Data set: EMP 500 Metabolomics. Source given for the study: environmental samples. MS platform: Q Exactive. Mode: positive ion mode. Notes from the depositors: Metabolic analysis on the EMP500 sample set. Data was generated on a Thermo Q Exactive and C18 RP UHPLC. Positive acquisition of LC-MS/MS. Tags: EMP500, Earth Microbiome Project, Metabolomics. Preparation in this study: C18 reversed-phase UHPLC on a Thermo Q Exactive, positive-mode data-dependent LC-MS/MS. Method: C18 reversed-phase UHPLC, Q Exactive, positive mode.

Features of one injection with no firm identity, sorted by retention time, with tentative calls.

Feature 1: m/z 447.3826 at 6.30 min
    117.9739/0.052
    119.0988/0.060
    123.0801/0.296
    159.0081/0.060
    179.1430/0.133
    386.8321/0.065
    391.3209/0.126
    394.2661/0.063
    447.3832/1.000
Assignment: Ion formula probably C29H51O3+.
Peak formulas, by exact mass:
- 447.3832 precursor
- 391.3209 C25H43O3+ (C4H8 lost)
- 179.1430 C12H19O+
- 123.0801 C8H11O+
Structure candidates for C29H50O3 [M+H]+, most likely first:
- CCCCCCCCCC(CCC(C)C(=O)O)c1cc(C(C)(C)C)c(O)c(C(C)(C)C)c1 (0.13)
- 6-(3,5-ditert-butyl-4-hydroxyphenyl)pentadecanoic acid, CCCCCCCCCC(CCCCC(=O)O)c1cc(C(C)(C)C)c(O)c(C(C)(C)C)c1 (0.03)
- not listed (0.84)

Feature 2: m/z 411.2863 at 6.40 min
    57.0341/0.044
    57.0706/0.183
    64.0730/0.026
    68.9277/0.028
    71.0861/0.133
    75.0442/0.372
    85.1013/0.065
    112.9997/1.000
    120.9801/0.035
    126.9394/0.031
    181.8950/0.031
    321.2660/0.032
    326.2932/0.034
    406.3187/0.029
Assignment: [M+H]+ of C20H43O6P; a weak lead is mlpa(O-16:0), CCCCCCCCCCCCCCCCOCC(O)COP(=O)(O)OC or something close to it. Likely class: Glycerophospholipids.
Peak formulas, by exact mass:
- 112.9997 CH6O4P+
- 85.1013 C6H13+
- 75.0442 C3H7O2+
- 71.0861 C5H11+
- 57.0706 C4H9+
- 57.0341 C3H5O+
Structure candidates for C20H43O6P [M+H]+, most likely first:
- mlpa(O-16:0), CCCCCCCCCCCCCCCCOCC(O)COP(=O)(O)OC (0.63)
- not listed (0.37)

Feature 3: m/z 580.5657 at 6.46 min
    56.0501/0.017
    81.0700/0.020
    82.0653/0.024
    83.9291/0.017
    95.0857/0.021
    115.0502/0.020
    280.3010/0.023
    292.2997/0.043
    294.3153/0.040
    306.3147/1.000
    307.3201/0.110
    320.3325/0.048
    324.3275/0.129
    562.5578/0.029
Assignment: A weak lead: Cer 37:1;O2, C37H73NO3, [M+H]+.
Peak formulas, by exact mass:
- 324.3275 C21H42NO+
- 320.3325 C22H42N+
- 306.3147 C21H40N+
- 292.2997 C20H38N+

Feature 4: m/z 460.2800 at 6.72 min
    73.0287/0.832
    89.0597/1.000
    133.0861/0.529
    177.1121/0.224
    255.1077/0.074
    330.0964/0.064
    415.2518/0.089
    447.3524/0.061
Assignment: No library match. Tentative formulas, best first: C21H44NNaO6P+ (score 0.55, explains 81%); C25H38N3O5+ (score 0.31, explains 74%). Top candidate: [M+Na]+ of C21H44NO6P. Low-mass fragments fit 133.0861 C6H13O3+, 89.0597 C4H9O2+, 73.0287 C3H5O2+. Commonly read as 133.0861 (polyethylene glycol unit), 89.0597 (polyethylene glycol unit), though other structures fit.

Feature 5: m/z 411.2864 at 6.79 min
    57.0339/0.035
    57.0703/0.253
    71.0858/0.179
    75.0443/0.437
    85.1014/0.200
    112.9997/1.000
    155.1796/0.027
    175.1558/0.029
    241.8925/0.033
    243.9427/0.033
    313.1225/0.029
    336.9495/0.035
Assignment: [M+H]+ of C20H43O6P; a weak lead is mlpa(O-16:0), CCCCCCCCCCCCCCCCOCC(O)COP(=O)(O)OC or something close to it.
Peak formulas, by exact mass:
- 112.9997 CH6O4P+
- 85.1014 C6H13+
- 75.0443 C3H7O2+
- 71.0858 C5H11+
- 57.0703 C4H9+
Structure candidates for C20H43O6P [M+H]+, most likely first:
- mlpa(O-16:0), CCCCCCCCCCCCCCCCOCC(O)COP(=O)(O)OC (0.64)
- not listed (0.36)

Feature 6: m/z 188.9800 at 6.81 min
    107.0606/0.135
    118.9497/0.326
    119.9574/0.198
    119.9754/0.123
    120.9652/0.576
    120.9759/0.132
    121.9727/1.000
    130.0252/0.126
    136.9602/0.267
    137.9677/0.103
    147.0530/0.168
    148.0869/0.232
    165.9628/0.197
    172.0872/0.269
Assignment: Reads as inorganic or metal-containing ion.

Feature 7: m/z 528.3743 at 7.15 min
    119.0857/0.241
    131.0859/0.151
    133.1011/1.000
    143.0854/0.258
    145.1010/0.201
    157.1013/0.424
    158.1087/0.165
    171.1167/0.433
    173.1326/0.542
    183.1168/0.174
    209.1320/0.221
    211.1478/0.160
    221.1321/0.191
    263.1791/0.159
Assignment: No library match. Tentative formulas, best first: C25H54NO10+ (score 0.22, explains 100%). Low-mass fragments fit 173.1326 C13H17+, 171.1167 C13H15+, 157.1013 C12H13+, 145.1010 C11H13+, 143.0854 C11H11+, 133.1011 C10H13+, 131.0859 C10H11+, 119.0857 C9H11+.

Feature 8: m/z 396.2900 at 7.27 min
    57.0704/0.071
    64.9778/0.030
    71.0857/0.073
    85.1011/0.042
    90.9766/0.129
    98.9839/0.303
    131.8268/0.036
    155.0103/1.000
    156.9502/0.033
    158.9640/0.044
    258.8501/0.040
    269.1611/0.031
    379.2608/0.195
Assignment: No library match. Formula: undetermined. Low-mass fragments fit 71.0857 C5H11+, 57.0704 C4H9+.

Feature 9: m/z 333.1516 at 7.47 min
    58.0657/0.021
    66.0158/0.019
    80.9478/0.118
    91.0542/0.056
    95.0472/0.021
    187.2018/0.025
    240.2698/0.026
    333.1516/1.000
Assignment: The ion is C13H26NaO8+. Another ion of the same compound would help confirm this.

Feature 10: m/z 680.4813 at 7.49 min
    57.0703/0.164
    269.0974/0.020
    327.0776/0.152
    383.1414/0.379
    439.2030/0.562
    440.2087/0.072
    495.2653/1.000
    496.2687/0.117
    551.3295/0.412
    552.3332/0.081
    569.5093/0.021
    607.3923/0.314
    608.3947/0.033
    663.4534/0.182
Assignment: Likely Tris(2,4-di-tert-butylphenyl)phosphate, CC(C)(C)c1ccc(OP(=O)(Oc2ccc(C(C)(C)C)cc2C(C)(C)C)Oc2ccc(C(C)(C)C)cc2C(C)(C)C)c(C(C)(C)C)c1 (C42H63O4P, [M+NH4]+). Likely class: Organic phosphoric acids and derivatives.
Peak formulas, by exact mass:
- 663.4534 C42H64O4P+ (NH3 lost)
- 607.3923 C38H56O4P+ (C4H11N lost)
- 551.3295 C34H48O4P+
- 495.2653 C30H40O4P+
- 439.2030 C26H32O4P+
- 383.1414 C22H24O4P+
- 327.0776 C18H16O4P+
- 57.0703 C4H9+ (piece *C(C)(C)C)
Structure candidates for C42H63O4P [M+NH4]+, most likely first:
- Tris(2,4-di-tert-butylphenyl)phosphate, CC(C)(C)c1ccc(OP(=O)(Oc2ccc(C(C)(C)C)cc2C(C)(C)C)Oc2ccc(C(C)(C)C)cc2C(C)(C)C)c(C(C)(C)C)c1 (0.86)
- not listed (0.14)

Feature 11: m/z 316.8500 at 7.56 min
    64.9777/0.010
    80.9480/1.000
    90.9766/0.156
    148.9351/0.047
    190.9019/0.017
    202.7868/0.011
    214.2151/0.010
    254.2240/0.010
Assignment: Reads as inorganic or metal-containing ion.

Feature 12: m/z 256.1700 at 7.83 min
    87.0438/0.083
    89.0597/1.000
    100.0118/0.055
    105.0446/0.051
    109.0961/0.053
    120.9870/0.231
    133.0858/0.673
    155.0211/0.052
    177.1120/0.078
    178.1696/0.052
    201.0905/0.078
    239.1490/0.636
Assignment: Ion formula probably C17H22NO+. The call may need more than this one scan. Some main peaks are unassigned, so the spectrum may be mixed.

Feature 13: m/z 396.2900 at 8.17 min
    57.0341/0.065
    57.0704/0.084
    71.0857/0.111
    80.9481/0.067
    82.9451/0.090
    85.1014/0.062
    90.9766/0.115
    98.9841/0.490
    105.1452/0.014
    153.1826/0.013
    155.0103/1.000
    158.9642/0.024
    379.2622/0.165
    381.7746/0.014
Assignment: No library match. Formula: undetermined. Low-mass fragments fit 85.1014 C6H13+, 71.0857 C5H11+, 57.0704 C4H9+, 57.0341 C3H5O+.

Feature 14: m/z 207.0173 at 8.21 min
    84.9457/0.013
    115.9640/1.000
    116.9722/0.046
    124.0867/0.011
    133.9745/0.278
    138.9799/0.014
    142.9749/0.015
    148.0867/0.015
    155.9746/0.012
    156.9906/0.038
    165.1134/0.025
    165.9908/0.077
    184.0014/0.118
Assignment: Reads as inorganic or metal-containing ion. This scan alone may not settle the call.

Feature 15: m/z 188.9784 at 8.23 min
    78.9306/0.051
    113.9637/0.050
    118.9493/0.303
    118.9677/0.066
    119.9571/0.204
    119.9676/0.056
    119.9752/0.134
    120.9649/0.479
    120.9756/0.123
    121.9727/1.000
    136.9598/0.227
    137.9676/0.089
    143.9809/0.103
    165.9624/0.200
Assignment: Reads as inorganic or metal-containing ion.
